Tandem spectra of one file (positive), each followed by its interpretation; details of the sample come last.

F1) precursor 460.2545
246.1338 100 C11H20NO5+
460.2549 41 precursor
216.1234 35 C10H18NO4+
123.1170 31 C9H15+
189.0759 18 C8H13O5+
99.0442 12 C5H7O2+
81.0701 10 C6H9+
84.0809 10 C5H10N+
159.0654 9 C7H11O4+
102.0915 8 C5H12NO+
What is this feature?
C22H38NO9+; most likely C22H37NO9 as [M+H]+. No structure assigned. Observed at 2.0 min.
Possible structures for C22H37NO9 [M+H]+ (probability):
- 20% COC(=O)CCC(=O)OC1CC(C)(C)N(CCOC(=O)CCC(=O)OCCO)C(C)(C)C1 (in silico)
- 80% none of these

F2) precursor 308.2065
80.9482 100
204.1394 82 C13H18NO+ loss of CH12O5
201.1358 78
152.0715 56 C8H10NO2+ loss of C6H20O4
201.7951 52
87.0444 52 C4H7O2+
234.9366 49
97.0647 38 C6H9O+
Identity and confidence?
Tentative composition C14H30NO6+. Another ion of the same compound would help confirm this. Observed at 2.0 min.

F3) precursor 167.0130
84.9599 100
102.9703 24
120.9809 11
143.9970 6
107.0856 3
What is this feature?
Reads as inorganic or metal-containing ion. Observed at 2.0 min.

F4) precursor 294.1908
247.0494 100
123.0805 99 C8H11O+ loss of C5H17NO5
101.0599 70 C5H9O2+ loss of C8H19NO4
121.1012 47 C9H13+ loss of C4H15NO6
56.9653 42
102.0915 34 C5H12NO+ loss of C8H16O5
229.0389 27
202.1083 27
193.1391 27
59.0498 26 C3H7O+
Which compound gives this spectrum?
Tentative composition C13H28NO6+. Another ion of the same compound would help confirm this. Observed at 2.0 min.

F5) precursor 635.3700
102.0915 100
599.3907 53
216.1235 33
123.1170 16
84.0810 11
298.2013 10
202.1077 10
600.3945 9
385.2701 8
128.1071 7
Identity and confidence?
Low-mass fragments fit 123.1170 C9H15+, 102.0915 C5H12NO+, 84.0810 C5H10N+. Observed at 2.0 min.

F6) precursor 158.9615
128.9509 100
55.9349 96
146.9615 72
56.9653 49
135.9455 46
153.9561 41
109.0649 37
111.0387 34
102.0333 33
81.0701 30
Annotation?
Reads as inorganic or metal-containing ion. Observed at 2.0 min.

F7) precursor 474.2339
260.1129 100 C11H18NO6+
474.2342 32 precursor
123.1170 31 C9H15+
203.0553 24 C8H11O6+
216.1235 22 C10H18NO4+
81.0701 9 C6H9+
84.0810 9 C5H10N+
102.0914 9 C5H12NO+
99.0442 8 C5H7O2+
115.0391 7 C5H7O3+
Best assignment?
Tentative composition C22H36NO10+. Observed at 2.0 min.

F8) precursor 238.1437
238.1440 100 precursor
211.0968 16
165.0913 11 C10H13O2+ loss of C3H7NO
193.0863 8 C11H13O3+ loss of C2H7N
195.1016 3 C11H15O3+ loss of C2H5N
89.0599 2
137.0962 2 C9H13O+ loss of C4H7NO2
59.0497 1 C3H7O+ loss of C10H13NO2
178.1229 1 C11H16NO+ loss of C2H4O2
87.0442 1 C4H7O2+ loss of C9H13NO
Which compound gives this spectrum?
Tentative composition C13H20NO3+. This scan alone may not settle the call. Observed at 2.0 min.

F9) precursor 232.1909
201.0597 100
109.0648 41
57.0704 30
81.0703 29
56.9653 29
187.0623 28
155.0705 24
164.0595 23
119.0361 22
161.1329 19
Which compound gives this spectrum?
Tentative composition C12H26NO3+. Some main peaks are unassigned, so the spectrum may be mixed. Observed at 2.0 min.

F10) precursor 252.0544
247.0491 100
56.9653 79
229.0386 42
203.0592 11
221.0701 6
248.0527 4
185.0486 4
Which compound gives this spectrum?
Reads as calcium adduct ion (CaC10H14NO4+). Observed at 2.1 min.

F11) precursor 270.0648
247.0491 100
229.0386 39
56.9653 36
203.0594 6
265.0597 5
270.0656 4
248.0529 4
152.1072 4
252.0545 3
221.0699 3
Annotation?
Reads as calcium adduct ion (CaC10H16NO5+). Observed at 2.1 min.

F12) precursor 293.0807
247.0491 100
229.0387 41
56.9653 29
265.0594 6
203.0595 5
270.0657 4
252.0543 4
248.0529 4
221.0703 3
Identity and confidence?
Reads as metal adduct ion. Observed at 2.1 min.

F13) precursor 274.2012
123.1170 100 C9H15+ loss of C5H13NO4
100.0758 72 C5H10NO+ loss of C9H18O3
74.0604 53 C3H8NO+
72.0812 33 C4H10N+
81.0701 29 C6H9+ loss of C8H19NO4
156.1387 22 C9H18NO+ loss of C5H10O3
58.0657 13 C3H8N+
56.0500 7 C3H6N+
95.0856 5 C7H11+ loss of C7H17NO4
124.1205 5
What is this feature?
C14H28NO4+; most likely C14H27NO4 as [M+H]+. No structure assigned. Observed at 2.1 min.

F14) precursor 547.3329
89.0598 100 C4H9O2+
133.0861 64 C6H13O3+
177.1124 16 C8H17O4+
87.0441 14 C4H7O2+
131.0706 5 C6H11O3+
150.8812 5
99.0440 4 C5H7O2+
117.0554 4
416.4509 4
208.9204 3
Annotation?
[M+H]+ of C24H50O13, probably dodecaethylene glycol, OCCOCCOCCOCCOCCOCCOCCOCCOCCOCCOCCOCCO. Observed at 2.1 min.
Possible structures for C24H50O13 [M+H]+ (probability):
- 83% dodecaethylene glycol, OCCOCCOCCOCCOCCOCCOCCOCCOCCOCCOCCOCCO
- 17% none of these

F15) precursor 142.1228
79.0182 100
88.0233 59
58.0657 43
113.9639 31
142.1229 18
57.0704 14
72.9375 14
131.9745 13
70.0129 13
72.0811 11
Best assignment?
Ion formula C8H16NO+; adduct and structure open. This scan alone may not settle the call. Some main peaks are unassigned, so the spectrum may be mixed. Observed at 2.1 min.

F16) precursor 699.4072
202.1077 100 C9H16NO4+
216.1235 71
123.1169 33 C9H15+
84.0810 28 C5H10N+
145.0499 17 C6H9O4+
699.4089 17 precursor
284.1855 14 C15H26NO4+
159.0655 14 C7H11O4+
298.2013 13
81.0701 10 C6H9+
What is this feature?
C36H55N6O8+; most likely C18H27N3O4 as [2M+H]+. No structure assigned. Another ion of the same compound would help confirm this. Observed at 2.1 min.

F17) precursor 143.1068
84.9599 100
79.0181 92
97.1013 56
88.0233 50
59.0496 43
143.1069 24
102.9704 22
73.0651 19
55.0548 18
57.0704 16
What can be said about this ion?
C8H15O2+; most likely C8H14O2 as [M+H]+. No structure assigned. Some main peaks are unassigned, so the spectrum may be mixed. Observed at 2.2 min.

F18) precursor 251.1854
59.0497 100 C3H7O+ loss of C9H20O4
75.0556 17
117.0911 17 C6H13O2+ loss of C6H14O3
57.0340 8 C3H5O+ loss of C9H22O4
What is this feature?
Tentatively Tetrapropylene glycol, CC(O)COC(C)COC(C)COC(C)CO (C12H26O5, [M+H]+). Observed at 2.2 min.
Possible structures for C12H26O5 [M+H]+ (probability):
- 52% Tetrapropylene glycol, CC(O)COC(C)COC(C)COC(C)CO
- 7% CC(O)COCC(C)OC(C)COCC(C)O
- 6% 1-[2-[2-(2-hydroxypropoxy)propoxy]propoxy]propan-2-ol, CC(O)COCC(C)OCC(C)OCC(C)O
- 4% 3-[3-[3-(3-hydroxypropoxy)propoxy]propoxy]propan-1-ol, OCCCOCCCOCCCOCCCO
- 31% none of these

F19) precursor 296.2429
59.0497 100 C3H7O+
117.0912 39 C6H13O2+ loss of C8H21NO3
251.1855 29 C12H27O5+ loss of C2H7N
133.0648 11
175.1332 9
57.0341 7 C3H5O+
89.0599 6 C4H9O2+
75.0556 6
232.9284 5
Which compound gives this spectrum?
C14H34NO5+; most likely C14H30O5 as [M+NH4]+. No structure assigned. Observed at 2.2 min.
Possible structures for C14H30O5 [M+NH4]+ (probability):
- 27% CCOCC(C)OCC(C)OCC(C)OCC(C)O
- 8% 2-[2-[2-(2-ethoxypropoxy)propoxy]propoxy]propan-1-ol, CCOC(C)COC(C)COC(C)COC(C)CO
- 3% CCOCCCOCCCOCCCOCCCO (in silico)
- 62% none of these

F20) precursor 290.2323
227.1647 100 C13H23O3+ loss of C2H9NO
127.1119 63 C8H15O+ loss of C7H17NO3
209.1539 53 C13H21O2+ loss of C2H11NO2
109.1013 48 C8H13+ loss of C7H19NO4
123.1170 20 C9H15+ loss of C6H17NO4
99.0441 17 C5H7O2+ loss of C10H25NO2
151.1121 16 C10H15O+ loss of C5H17NO3
191.1435 15 C13H19O+ loss of C2H13NO3
123.0804 12 C8H11O+ loss of C7H21NO3
290.2337 7 precursor
What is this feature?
C15H32NO4+; most likely C15H28O4 as [M+NH4]+. No structure assigned. Observed at 2.2 min.

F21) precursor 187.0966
155.0704 100 C8H11O3+ loss of CH4O
187.0967 67 precursor
111.0442 35 C6H7O2+ loss of C3H8O2
123.1169 27
129.0547 15 C6H9O3+ loss of C3H6O
83.0493 15 C5H7O+ loss of C4H8O3
55.0547 11 C4H7+ loss of C5H8O4
99.0805 11 C6H11O+ loss of C3H4O3
81.0701 11 C6H9+ loss of C3H6O4
115.0755 10 C6H11O2+ loss of C3H4O2
Best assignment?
C9H15O4+; most likely C9H14O4 as [M+H]+. No structure assigned. Observed at 2.2 min.

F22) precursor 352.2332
89.0598 100 C4H9O2+
97.0650 70 C6H9O+
113.0594 53 C6H9O2+
95.0855 47 C7H11+
131.0704 46 C6H11O3+
99.0442 40 C5H7O2+
352.2339 39 precursor
101.0599 37 C5H9O2+
133.0860 32 C6H13O3+
123.0804 27 C8H11O+
Identity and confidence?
C16H34NO7+; most likely C16H30O7 as [M+NH4]+. No structure assigned. Observed at 2.2 min.

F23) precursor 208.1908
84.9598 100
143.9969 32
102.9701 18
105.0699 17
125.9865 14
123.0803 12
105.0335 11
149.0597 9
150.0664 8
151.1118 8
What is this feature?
Tentative composition C10H26NO3+. This spectrum alone may not be enough to confirm it. Some main peaks are unassigned, so the spectrum may be mixed. Observed at 2.2 min.

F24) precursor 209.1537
123.0806 100 C8H11O+ loss of C5H10O
150.0663 85
168.0768 81
84.9599 76
135.0806 66 C9H11O+ loss of C4H10O
151.1120 56 C10H15O+ loss of C3H6O
107.0857 56 C8H11+ loss of C5H10O2
209.1533 50 precursor
133.1014 44 C10H13+ loss of C3H8O2
105.0700 44 C8H9+ loss of C5H12O2
Annotation?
C13H21O2+; most likely C13H20O2 as [M+H]+. No structure assigned. Observed at 2.2 min.
Possible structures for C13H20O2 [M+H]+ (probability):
- 12% CC(=O)C=CC12OC1(C)CCCC2(C)C
- 9% hydroxy-beta-ionone, CC(=O)C=CC1=C(C)CC(O)CC1(C)C
- 79% none of these

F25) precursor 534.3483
103.0755 100 C5H11O2+
89.0598 91 C4H9O2+
59.0496 77 C3H7O+
133.0860 72 C6H13O3+
147.1020 29 C7H15O3+
87.0445 14 C4H7O2+
177.1117 12 C8H17O4+
151.0815 9
409.0593 8
491.7639 8
Best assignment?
[M+NH4]+ of C23H48O12, probably COCCOCCOCCOCCOCCOCCOCCOCCOCCOCCOCCO. Observed at 2.2 min.
Possible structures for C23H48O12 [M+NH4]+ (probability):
- 72% COCCOCCOCCOCCOCCOCCOCCOCCOCCOCCOCCO
- 28% none of these

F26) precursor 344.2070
135.0805 100 C9H11O+
165.0760 54 C6H13O5+ loss of C11H17NO
129.0547 36 C6H9O3+
69.0338 34 C4H5O+
147.0653 27 C6H11O4+ loss of C11H19NO2
107.0856 19 C8H11+
111.0442 15 C6H7O2+
83.0494 11 C5H7O+
87.0441 8 C4H7O2+
85.0285 6 C4H5O2+
Which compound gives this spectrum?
Tentative composition C17H30NO6+. Observed at 2.2 min.

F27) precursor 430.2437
216.1234 100 C10H18NO4+
430.2438 29 precursor
123.1169 28 C9H15+
159.0653 25 C7H11O4+
115.0390 11 C5H7O3+
81.0701 8 C6H9+
102.0914 8 C5H12NO+
84.0809 7 C5H10N+ tetrahydropyridinium (piperidine type)
99.0441 5 C5H7O2+
176.0918 5 C7H14NO4+
What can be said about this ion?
[M+H]+ of C21H35NO8, probably COC(=O)CCC(=O)OCCN1C(C)(C)CC(OC(=O)CCC(=O)OC)CC1(C)C. Observed at 2.2 min.
Possible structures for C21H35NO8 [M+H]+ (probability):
- 78% COC(=O)CCC(=O)OCCN1C(C)(C)CC(OC(=O)CCC(=O)OC)CC1(C)C
- 22% none of these

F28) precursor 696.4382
89.0598 100 C4H9O2+
133.0860 69 C6H13O3+
87.0442 19 C4H7O2+
177.1121 18 C8H17O4+
131.0706 6 C6H11O3+
175.0964 4 C8H15O4+
What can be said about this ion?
[M+NH4]+ of C30H62O16, probably HO-PEG15-OH, OCCOCCOCCOCCOCCOCCOCCOCCOCCOCCOCCOCCOCCOCCOCCO. Observed at 2.3 min.
Possible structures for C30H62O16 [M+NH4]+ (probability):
- 89% HO-PEG15-OH, OCCOCCOCCOCCOCCOCCOCCOCCOCCOCCOCCOCCOCCOCCOCCO
- 11% none of these

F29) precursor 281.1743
281.1739 100 precursor
113.0597 53 C6H9O2+ loss of C10H16O2
87.0444 9 C4H7O2+ loss of C12H18O2
235.1293 5
75.0035 5
56.9652 5
84.9602 5
89.0598 4
59.0497 4 C3H7O+
What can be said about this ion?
Tentative composition C16H25O4+. Observed at 2.3 min.
Possible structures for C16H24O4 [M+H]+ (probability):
- 10% 2-propan-2-yloxyethyl 4-(2-methylphenoxy)butanoate, Cc1ccccc1OCCCC(=O)OCCOC(C)C
- 90% none of these

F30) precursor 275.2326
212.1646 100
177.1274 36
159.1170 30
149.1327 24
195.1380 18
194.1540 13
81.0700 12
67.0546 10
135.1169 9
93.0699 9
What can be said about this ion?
Low-mass fragments fit 67.0546 C5H7+. Formula candidates: C14H31N2O3+, score 0.10. Observed at 2.3 min.

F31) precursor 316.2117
123.1169 100 C9H15+ loss of C7H15NO5
316.2122 34 precursor
62.0605 31 C2H8NO+
81.0700 29 C6H9+
102.0914 20 C5H12NO+
115.0391 20 C5H7O3+
133.0497 8 C5H9O4+ loss of C11H21NO
95.0856 5 C7H11+
196.1701 5 C12H22NO+ loss of C4H8O4
57.0704 4 C4H9+
What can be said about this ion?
C16H30NO5+; most likely C16H29NO5 as [M+H]+. No structure assigned. Observed at 2.3 min.
Possible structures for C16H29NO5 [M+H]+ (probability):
- 16% COC(=O)CCC(=O)OC1CC(C)(C)N(CCO)C(C)(C)C1 (in silico)
- 6% COC(=O)CCC(=O)OCCN1C(C)(C)CC(O)CC1(C)C
- 78% none of these

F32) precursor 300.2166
219.1383 100 C14H19O2+ loss of C2H11NO2
102.0912 21 C5H12NO+ loss of C11H18O3
193.1387 21
123.1171 20 C9H15+ loss of C7H15NO4
177.0917 16
135.0807 15 C9H11O+ loss of C7H19NO3
168.1016 12 C9H14NO2+ loss of C7H16O2
81.0701 11 C6H9+
69.0338 10 C4H5O+
216.1231 9 C10H18NO4+ loss of C6H12
What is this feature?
Tentative composition C16H30NO4+. Observed at 2.3 min.

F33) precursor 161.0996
161.0996 100 precursor
77.0058 51 C2H5OS+ loss of C6H12
69.0702 45 C5H9+ loss of C3H8OS
91.0213 7 C3H7OS+ loss of C5H10
85.1013 6 C6H13+ loss of C2H4OS
111.1169 6 C8H15+ loss of H2OS
62.9903 5 CH3OS+ loss of C7H14
57.0704 4 C4H9+ loss of C4H8OS
55.0547 3 C4H7+ loss of C4H10OS
58.9955 2 C2H3S+ loss of C6H14O
Best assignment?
C8H17OS+; most likely C8H16OS as [M+H]+. No structure assigned. Observed at 2.3 min.
Possible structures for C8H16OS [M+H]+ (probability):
- 22% 1-sulfinyloctane, CCCCCCCC=S=O
- 4% 3-butyl-1-oxido-2,3,4,5-tetrahydrothiophen-1-ium, CCCCC1CC[S+]([O-])C1
- 4% 2,4,6-trimethylthiane 1-oxide, CC1CC(C)S(=O)C(C)C1
- 70% none of these

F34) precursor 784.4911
89.0598 100 C4H9O2+
133.0860 57 C6H13O3+
87.0441 23 C4H7O2+
177.1123 15 C8H17O4+
131.0704 4 C6H11O3+
175.0968 4 C8H15O4+
Identity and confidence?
[M+NH4]+ of C34H70O18, probably HO-PEG17-OH, OCCOCCOCCOCCOCCOCCOCCOCCOCCOCCOCCOCCOCCOCCOCCOCCOCCO. Observed at 2.3 min.
Possible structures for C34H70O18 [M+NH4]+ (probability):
- 87% HO-PEG17-OH, OCCOCCOCCOCCOCCOCCOCCOCCOCCOCCOCCOCCOCCOCCOCCOCCOCCO
- 13% none of these

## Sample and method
Source given for the study: environmental samples
Instrument: Q Exactive
Preparation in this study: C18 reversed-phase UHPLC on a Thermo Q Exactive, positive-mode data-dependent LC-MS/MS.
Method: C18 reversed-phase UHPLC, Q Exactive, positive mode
Project: EMP 500 Metabolomics
